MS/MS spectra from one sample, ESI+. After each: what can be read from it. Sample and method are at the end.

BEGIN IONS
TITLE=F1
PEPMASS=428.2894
244.130 999 C10H18N3O4+
147.079 357 C10H11O+
70.070 308
157.139 232
86.099 205
217.126 201
220.066 156 C5H10N5O5+
149.110 152
130.053 148
229.166 137 C10H21N4O2+
185.100 122
247.118 122
228.100 118
290.115 114
148.076 110 C9H10NO+
116.073 106
245.136 106
167.136 95
169.062 91 C7H9N2O3+
370.084 91
199.113 87 C14H15O+
183.151 84
322.145 84
260.090 80
211.147 76 C16H19+
314.175 76
203.102 72 C8H15N2O4+
317.199 72 C17H25N4O2+
227.127 53
END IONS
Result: Ion formula probably C20H38N5O5+. Another ion of the same compound would help confirm this. (p = 0.58). Observed at 103 s.

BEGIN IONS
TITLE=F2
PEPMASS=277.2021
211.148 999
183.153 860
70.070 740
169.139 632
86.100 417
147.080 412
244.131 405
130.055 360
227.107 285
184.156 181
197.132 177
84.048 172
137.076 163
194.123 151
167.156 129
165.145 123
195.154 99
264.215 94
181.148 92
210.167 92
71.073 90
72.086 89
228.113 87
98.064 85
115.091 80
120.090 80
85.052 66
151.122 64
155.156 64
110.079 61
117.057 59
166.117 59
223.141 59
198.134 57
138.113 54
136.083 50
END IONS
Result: Ion formula probably C14H29O5+. This spectrum alone may not be enough to confirm it. Some main peaks are unassigned, so the spectrum may be mixed. Observed at 130 s.

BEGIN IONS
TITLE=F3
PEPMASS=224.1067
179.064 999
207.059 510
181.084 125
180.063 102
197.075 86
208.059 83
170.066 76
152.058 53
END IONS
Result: Ion formula C13H15NNaO+; adduct and structure open. Another ion of the same compound would help confirm this. Some main peaks are unassigned, so the spectrum may be mixed. Observed at 181 s.

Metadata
Sample origin: Pseudomonas aeruginosa
Acquired on: microTOF LC
Study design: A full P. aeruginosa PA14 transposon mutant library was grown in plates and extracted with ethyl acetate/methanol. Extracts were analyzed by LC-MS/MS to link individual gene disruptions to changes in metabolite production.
Extract: ethyl acetate/methanol
Genotype: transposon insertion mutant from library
Strain: PA14
Title: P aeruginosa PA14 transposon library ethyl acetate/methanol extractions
Keywords: proteomics
MassIVE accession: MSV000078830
